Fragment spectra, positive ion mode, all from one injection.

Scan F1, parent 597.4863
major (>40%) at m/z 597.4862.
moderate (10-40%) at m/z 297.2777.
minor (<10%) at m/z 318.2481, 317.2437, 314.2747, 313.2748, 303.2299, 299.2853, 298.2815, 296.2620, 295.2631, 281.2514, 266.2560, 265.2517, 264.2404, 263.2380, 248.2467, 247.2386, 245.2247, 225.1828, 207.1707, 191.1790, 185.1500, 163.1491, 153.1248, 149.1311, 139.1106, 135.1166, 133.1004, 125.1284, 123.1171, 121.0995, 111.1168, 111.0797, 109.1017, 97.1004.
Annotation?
Low-mass fragments fit 163.1491 C12H19+, 135.1166 C10H15+, 123.1171 C9H15+, 111.1168 C8H15+, 109.1017 C8H13+, 97.1004 C7H13+. No confident formula. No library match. tR 688 s.

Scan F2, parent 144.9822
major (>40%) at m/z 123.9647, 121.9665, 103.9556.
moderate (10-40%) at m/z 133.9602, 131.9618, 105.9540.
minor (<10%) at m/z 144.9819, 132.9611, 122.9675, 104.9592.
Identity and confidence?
Likely inorganic or metal-containing ion. Confidence 0.80. tR 691 s.

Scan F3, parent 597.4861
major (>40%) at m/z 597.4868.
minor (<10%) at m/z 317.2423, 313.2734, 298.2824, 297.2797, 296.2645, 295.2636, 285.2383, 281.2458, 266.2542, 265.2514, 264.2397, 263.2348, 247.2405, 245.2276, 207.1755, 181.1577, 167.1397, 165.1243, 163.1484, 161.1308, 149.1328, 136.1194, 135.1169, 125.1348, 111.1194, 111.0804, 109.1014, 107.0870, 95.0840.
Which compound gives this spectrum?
Low-mass fragments fit 163.1484 C12H19+, 149.1328 C11H17+, 135.1169 C10H15+, 109.1014 C8H13+. No confident formula. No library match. tR 695 s.

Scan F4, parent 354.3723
major (>40%) at m/z 354.3727 [precursor].
moderate (10-40%) at m/z 284.2954 [C18H38NO+ (loss of C5H10)].
minor (<10%) at m/z 285.2960, 214.2218, 213.1633, 102.0934.
What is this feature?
Likely amylamine-C18:0, CCCCCCCCCCCCCCCCCC(=O)NCCCCC or a close isomer (C23H47NO, [M+H]+). Class: Fatty Acyls. Confidence 0.82. tR 698 s.
Ranked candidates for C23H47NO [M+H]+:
amylamine-C18:0, CCCCCCCCCCCCCCCCCC(=O)NCCCCC (0.24)
N-(3-methylbutyl)octadecanamide, CCCCCCCCCCCCCCCCCC(=O)NCCC(C)C (0.09)
N-pentan-3-yloctadecanamide, CCCCCCCCCCCCCCCCCC(=O)NC(CC)CC (0.03)
something else (0.64)

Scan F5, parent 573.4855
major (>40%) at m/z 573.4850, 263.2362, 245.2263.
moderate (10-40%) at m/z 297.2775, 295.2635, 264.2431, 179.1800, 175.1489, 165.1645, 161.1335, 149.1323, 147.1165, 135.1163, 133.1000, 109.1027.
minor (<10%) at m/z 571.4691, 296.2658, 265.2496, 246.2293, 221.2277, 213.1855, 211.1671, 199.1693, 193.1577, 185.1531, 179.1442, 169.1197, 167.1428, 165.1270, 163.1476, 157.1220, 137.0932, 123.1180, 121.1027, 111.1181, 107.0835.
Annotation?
Low-mass fragments fit 165.1645 C12H21+, 163.1476 C12H19+, 161.1335 C12H17+, 149.1323 C11H17+, 147.1165 C11H15+, 135.1163 C10H15+. No confident formula. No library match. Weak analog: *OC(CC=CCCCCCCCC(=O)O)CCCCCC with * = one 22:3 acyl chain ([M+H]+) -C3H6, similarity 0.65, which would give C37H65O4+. tR 699 s.

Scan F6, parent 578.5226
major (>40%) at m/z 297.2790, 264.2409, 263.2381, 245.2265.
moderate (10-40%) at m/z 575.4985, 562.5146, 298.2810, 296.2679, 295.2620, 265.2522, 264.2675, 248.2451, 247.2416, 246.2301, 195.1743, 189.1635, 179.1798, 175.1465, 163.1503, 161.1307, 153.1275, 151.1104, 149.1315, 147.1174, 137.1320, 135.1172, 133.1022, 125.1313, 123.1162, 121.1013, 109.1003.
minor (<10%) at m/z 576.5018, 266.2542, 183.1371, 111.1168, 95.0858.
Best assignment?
The ion is C37H69O4+. Class: Fatty Acyls. What was isolated is the M+1 isotope of that ion. Confidence 0.95. tR 699 s.

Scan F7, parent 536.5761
major (>40%) at m/z 536.5756 [precursor].
moderate (10-40%) at m/z 284.2933 [C18H38NO+].
minor (<10%) at m/z 534.5286, 534.4556, 534.3434, 533.4623, 533.3781, 521.5344, 503.4839, 300.2915, 299.3093, 285.2973, 282.2794 [C18H36NO+], 281.2933, 265.2530 [C18H33O+], 257.2392, 240.2656, 239.2376 [C16H31O+], 143.1086.
Annotation?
Tentative composition C36H74NO+. Confidence 0.81. tR 700 s.
Ranked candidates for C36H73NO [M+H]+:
N-octadecyloctadecanamide, CCCCCCCCCCCCCCCCCCNC(=O)CCCCCCCCCCCCCCCCC (0.29)
N-octadecan-3-yloctadecanamide, CCCCCCCCCCCCCCCCCC(=O)NC(CC)CCCCCCCCCCCCCCC (0.09)
16-methyl-N-(16-methylheptadecyl)heptadecanamide, CC(C)CCCCCCCCCCCCCCCNC(=O)CCCCCCCCCCCCCCC(C)C (0.07)
something else (0.55)

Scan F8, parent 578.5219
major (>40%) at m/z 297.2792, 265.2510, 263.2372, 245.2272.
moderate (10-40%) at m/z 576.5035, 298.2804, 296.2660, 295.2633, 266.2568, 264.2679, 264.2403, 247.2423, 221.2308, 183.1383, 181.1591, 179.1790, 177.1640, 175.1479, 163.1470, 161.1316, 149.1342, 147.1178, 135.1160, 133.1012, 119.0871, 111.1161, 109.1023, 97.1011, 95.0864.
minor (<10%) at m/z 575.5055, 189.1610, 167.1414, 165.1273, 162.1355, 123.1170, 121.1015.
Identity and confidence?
Tentative composition C37H69O4+. What was isolated is the M+1 isotope of that ion. Confidence 0.83. tR 704 s.

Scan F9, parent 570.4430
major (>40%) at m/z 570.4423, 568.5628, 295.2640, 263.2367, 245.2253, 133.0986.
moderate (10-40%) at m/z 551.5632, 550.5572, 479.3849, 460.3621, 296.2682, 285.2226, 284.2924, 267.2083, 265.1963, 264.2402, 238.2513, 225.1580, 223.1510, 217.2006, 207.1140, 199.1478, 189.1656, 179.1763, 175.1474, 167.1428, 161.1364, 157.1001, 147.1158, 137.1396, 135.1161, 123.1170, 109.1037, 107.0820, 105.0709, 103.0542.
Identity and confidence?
Low-mass fragments fit 135.1161 C10H15+, 123.1170 C9H15+, 103.0542 C8H7+. No confident formula. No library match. tR 704 s.

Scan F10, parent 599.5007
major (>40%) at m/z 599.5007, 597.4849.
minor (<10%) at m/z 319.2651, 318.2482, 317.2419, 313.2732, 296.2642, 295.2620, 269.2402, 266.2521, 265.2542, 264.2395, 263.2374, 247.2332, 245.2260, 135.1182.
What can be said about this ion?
Ion C37H68NaO4+, likely [M+Na]+ of C37H68O4; structure open. tR 705 s.

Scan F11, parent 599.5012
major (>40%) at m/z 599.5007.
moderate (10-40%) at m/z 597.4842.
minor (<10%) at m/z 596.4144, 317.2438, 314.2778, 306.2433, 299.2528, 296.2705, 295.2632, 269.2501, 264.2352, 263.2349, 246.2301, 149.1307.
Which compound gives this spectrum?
Ion C37H68NaO4+, likely [M+Na]+ of C37H68O4; structure open. tR 707 s.

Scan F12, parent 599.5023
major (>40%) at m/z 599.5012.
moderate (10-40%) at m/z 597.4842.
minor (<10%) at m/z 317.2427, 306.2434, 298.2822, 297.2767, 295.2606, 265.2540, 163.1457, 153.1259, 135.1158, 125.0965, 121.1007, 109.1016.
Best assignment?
Ion C37H68NaO4+, likely [M+Na]+ of C37H68O4; structure open. tR 709 s.

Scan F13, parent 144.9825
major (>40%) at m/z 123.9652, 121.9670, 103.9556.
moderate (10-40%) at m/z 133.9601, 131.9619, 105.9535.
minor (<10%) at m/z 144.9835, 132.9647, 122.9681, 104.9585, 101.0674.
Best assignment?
Likely inorganic or metal-containing ion. Confidence 0.80. tR 709 s.

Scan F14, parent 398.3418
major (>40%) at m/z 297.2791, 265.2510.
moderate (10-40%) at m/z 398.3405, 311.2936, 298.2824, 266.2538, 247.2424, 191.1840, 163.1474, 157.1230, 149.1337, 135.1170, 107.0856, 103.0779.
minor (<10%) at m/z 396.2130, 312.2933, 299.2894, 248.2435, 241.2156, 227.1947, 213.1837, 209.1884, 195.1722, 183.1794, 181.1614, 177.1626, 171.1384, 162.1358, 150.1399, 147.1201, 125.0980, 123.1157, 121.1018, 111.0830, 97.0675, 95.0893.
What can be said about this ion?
Tentative composition C27H44NO+. A better scan would help confirm this. Some main peaks are unassigned, so the spectrum may be mixed. tR 709 s.

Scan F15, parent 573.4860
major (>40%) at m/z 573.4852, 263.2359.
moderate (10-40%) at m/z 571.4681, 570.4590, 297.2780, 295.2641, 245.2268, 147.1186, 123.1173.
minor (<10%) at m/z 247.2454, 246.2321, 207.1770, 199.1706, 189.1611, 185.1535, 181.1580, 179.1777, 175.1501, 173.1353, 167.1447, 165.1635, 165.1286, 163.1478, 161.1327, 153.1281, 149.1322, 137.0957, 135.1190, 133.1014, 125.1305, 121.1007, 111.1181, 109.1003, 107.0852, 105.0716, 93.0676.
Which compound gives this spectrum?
Low-mass fragments fit 165.1635 C12H21+, 163.1478 C12H19+, 161.1327 C12H17+, 153.1281 C10H17O+, 149.1322 C11H17+, 133.1014 C10H13+, 123.1173 C9H15+, 121.1007 C9H13+, 109.1003 C8H13+, 107.0852 C8H11+. No confident formula. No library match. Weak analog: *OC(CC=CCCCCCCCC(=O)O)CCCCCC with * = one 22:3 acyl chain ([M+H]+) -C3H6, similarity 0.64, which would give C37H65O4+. tR 711 s.

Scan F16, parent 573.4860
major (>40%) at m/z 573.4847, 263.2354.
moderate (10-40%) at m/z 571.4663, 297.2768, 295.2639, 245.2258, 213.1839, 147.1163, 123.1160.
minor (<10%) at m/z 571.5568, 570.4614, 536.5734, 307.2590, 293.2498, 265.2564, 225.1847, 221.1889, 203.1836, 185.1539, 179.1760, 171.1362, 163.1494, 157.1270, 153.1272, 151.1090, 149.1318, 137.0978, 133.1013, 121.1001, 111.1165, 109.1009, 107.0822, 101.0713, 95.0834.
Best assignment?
Low-mass fragments fit 149.1318 C11H17+, 147.1163 C11H15+, 133.1013 C10H13+, 123.1160 C9H15+, 111.1165 C8H15+, 109.1009 C8H13+, 101.0713 C4H9N2O+. Formula candidates: C32H65N2O6+, score 0.13. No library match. tR 712 s.

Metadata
Source: Homo sapiens
Instrument: maXis
Study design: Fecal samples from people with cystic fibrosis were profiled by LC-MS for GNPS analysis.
Clinical group: cystic fibrosis
Material: feces
Study: CF Fecal study
MassIVE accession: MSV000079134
